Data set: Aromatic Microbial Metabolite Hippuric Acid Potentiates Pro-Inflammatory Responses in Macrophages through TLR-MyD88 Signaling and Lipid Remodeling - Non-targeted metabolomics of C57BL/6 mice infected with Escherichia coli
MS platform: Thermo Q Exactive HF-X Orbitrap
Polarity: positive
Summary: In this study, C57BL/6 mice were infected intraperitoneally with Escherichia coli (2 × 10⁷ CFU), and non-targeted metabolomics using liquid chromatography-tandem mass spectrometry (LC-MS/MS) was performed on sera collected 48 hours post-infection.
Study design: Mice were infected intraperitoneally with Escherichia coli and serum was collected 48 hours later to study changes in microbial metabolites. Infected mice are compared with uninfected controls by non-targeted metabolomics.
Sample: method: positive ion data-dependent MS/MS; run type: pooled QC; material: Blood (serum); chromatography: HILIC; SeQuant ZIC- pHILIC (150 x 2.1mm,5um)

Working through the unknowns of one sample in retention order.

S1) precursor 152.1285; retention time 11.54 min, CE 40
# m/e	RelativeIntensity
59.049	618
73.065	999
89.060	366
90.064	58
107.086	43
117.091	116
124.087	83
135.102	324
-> [M+NH4]+ of C6H14O3; a weak lead is 2-(2-Ethoxyethoxy)ethanol, CCOCCOCCO or something close to it. Likely class: Organooxygen compounds. (p = 0.52).
Peak formulas, by exact mass: 59.049 C3H7O+ (C3H11NO2 lost) | 73.065 C4H9O+ (C2H9NO2 lost) | 89.060 C4H9O2+ (C2H9NO lost) | 117.091 C6H13O2+ (H2O + NH3 lost) | 135.102 C6H15O3+ (NH3 lost)
Candidates for C6H14O3 [M+NH4]+, with the chance of each: 0.47 2-(2-Ethoxyethoxy)ethanol, CCOCCOCCO | 0.53 none of these

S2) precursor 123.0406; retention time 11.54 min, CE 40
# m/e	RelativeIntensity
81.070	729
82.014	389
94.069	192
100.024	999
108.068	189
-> Likely magnesium adduct ion: MgC4H7N2O+. This scan alone may not settle the call. (p = 0.74)

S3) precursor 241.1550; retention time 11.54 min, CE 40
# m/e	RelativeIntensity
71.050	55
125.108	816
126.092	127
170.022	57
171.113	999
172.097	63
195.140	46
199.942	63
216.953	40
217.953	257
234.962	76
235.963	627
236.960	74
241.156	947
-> Ion formula probably C12H21N2O3+. (p = 0.64).
Peak formulas, by exact mass: 71.050 C4H7O+ | 125.108 C7H13N2+ | 126.092 C7H12NO+ | 171.113 C8H15N2O2+ (C4H6O lost) | 172.097 C8H14NO3+ (C4H7N lost) | 241.156 C12H21N2O3+ precursor

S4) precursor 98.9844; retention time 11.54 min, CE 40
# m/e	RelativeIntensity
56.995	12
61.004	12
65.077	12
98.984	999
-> Ion formula probably H4O4P+. Possibly formed in the source.

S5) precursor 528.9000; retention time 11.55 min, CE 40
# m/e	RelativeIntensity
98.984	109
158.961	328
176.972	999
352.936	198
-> Reads as inorganic or metal-containing ion. (p = 0.80)

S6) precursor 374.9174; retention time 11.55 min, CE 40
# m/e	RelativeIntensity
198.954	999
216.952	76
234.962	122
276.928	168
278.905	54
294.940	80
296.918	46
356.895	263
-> Reads as inorganic or metal-containing ion. (p = 0.80)

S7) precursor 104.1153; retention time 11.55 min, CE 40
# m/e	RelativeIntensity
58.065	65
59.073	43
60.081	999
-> No confident formula. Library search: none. The spectrum may be mixed.

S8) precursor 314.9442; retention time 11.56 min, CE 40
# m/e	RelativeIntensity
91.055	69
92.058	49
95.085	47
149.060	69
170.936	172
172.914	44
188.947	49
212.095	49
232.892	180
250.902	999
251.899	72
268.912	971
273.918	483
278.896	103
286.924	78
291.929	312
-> Reads as inorganic or metal-containing ion. (p = 0.80)

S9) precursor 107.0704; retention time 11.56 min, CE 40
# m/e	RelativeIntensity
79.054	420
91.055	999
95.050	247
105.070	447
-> Ion formula probably C4H11O3+. This spectrum alone may not be enough to confirm it.

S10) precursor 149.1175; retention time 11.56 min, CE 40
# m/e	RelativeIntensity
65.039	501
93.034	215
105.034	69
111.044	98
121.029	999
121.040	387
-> Ion formula probably C7H17O3+. The spectrum may be mixed.

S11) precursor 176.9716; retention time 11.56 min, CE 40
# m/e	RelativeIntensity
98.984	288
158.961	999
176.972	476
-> [M+H]+ of CH6O6P2; best candidate, uncertain: Medronic acid, O=P(O)(O)CP(=O)(O)O. (p = 0.54).
Peak formulas, by exact mass: 158.961 CH5O5P2+ (H2O lost) | 176.972 CH7O6P2+ precursor
Candidates for CH6O6P2 [M+H]+, with the chance of each: 0.54 Medronic acid, O=P(O)(O)CP(=O)(O)O | 0.46 none of these

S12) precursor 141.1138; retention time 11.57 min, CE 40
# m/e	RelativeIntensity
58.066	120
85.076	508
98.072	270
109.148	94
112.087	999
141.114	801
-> Likely Methenamine, C1N2CN3CN1CN(C2)C3 or a close isomer (C6H12N4, [M+H]+). Likely class: Diazinanes. (p = 0.90).
Peak formulas, by exact mass: 58.066 C3H8N+ (C3H5N3 lost) | 85.076 C4H9N2+ (C2H4N2 lost) | 98.072 C4H8N3+ (C2H5N lost) | 112.087 C5H10N3+ (CH3N lost) | 141.114 C6H13N4+ precursor
Candidates for C6H12N4 [M+H]+, with the chance of each: 0.45 Methenamine, C1N2CN3CN1CN(C2)C3 | 0.55 none of these

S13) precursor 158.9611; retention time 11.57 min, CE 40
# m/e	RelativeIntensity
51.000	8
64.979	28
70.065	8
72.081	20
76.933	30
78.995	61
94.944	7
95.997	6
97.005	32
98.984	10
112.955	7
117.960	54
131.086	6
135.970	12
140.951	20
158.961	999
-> Neutral losses: H2O to 140.951, CH2O2 to 112.955, CH2O2 + H2O to 94.944, HPO3 to 78.995. No confident formula. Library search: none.

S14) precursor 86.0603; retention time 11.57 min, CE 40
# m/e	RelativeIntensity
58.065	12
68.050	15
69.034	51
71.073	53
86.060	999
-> Likely formula C4H7NO ([M+H]+, ion C4H8NO+). (p = 0.96).
Peak formulas, by exact mass: 58.065 C3H8N+ (CO lost) | 68.050 C4H6N+ (H2O lost) | 69.034 C4H5O+ (NH3 lost) | 86.060 C4H8NO+ precursor
Candidates for C4H7NO [M+H]+, with the chance of each: 0.15 2-Pyrrolidinone, OC1=NCCC1 | 0.85 none of these

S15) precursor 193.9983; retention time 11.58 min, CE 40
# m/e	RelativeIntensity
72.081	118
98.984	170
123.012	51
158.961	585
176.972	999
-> Likely Medronic acid, O=P(O)(O)CP(=O)(O)O (CH6O6P2, [M+NH4]+). (p = 0.80).
Peak formulas, by exact mass: 158.961 CH5O5P2+ (H2O + NH3 lost) | 176.972 CH7O6P2+ (NH3 lost)
Candidates for CH6O6P2 [M+NH4]+, with the chance of each: 0.80 Medronic acid, O=P(O)(O)CP(=O)(O)O | 0.20 none of these
